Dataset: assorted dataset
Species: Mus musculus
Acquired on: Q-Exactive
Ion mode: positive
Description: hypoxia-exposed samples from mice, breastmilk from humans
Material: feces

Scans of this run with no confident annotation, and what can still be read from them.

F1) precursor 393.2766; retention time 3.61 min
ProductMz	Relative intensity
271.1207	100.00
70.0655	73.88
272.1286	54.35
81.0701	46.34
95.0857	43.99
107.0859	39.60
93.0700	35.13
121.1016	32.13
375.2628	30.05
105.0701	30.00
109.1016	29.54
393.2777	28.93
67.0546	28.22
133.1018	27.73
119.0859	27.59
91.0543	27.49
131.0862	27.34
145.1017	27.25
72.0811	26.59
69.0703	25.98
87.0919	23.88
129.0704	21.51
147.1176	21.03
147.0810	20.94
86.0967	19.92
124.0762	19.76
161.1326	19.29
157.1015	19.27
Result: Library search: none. Formula candidates: C22H37N2O4+ 0.15. Small ions: 161.1326 C12H17+, 157.1015 C12H13+, 147.1176 C11H15+, 145.1017 C11H13+, 133.1018 C10H13+, 131.0862 C10H11+, 129.0704 C10H9+, 124.0762 C7H10NO+, 121.1016 C9H13+, 119.0859 C9H11+, 109.1016 C8H13+, 107.0859 C8H11+, 105.0701 C8H9+, 95.0857 C7H11+, 93.0700 C7H9+, 91.0543 C7H7+, 87.0919 C4H11N2+, 86.0967 C5H12N+, 81.0701 C6H9+, 72.0811 C4H10N+, 70.0655 C4H8N+, 69.0703 C5H9+, 67.0546 C5H7+. Often a marker: 91.0543 (benzyl or tropylium), 86.0967 (leucine or isoleucine immonium), 70.0655 (proline immonium); isomers are possible.

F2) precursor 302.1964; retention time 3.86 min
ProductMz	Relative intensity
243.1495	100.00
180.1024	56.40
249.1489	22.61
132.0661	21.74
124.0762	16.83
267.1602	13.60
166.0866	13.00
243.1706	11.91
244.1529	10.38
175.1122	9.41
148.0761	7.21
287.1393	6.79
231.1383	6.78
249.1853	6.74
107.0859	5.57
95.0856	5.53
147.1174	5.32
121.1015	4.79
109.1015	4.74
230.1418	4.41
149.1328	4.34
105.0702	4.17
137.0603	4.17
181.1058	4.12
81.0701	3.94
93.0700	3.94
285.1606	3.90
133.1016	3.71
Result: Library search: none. Formula: undetermined. Precursor loses H2O + NH3 to 267.1602. Small ions: 132.0661 C5H10NO3+, 124.0762 C7H10NO+, 107.0859 C8H11+, 95.0856 C7H11+.

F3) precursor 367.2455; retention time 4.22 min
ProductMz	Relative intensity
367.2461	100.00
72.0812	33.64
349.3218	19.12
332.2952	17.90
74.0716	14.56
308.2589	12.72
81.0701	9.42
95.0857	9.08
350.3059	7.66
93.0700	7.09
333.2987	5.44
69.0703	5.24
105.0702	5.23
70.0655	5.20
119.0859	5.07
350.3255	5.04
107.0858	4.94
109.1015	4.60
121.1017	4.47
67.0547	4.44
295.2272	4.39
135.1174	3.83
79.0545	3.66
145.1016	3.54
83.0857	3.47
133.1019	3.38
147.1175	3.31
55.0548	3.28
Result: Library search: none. Formula: undetermined. Small ions: 147.1175 C11H15+, 145.1016 C11H13+, 135.1174 C10H15+, 133.1019 C10H13+, 121.1017 C9H13+, 119.0859 C9H11+, 109.1015 C8H13+, 107.0858 C8H11+, 105.0702 C8H9+, 95.0857 C7H11+, 93.0700 C7H9+, 83.0857 C6H11+, 81.0701 C6H9+, 79.0545 C6H7+, 74.0716 C2H8N3+, 72.0812 C4H10N+, 70.0655 C4H8N+, 69.0703 C5H9+, 67.0547 C5H7+, 55.0548 C4H7+. Often a marker: 70.0655 (proline immonium); isomers are possible.
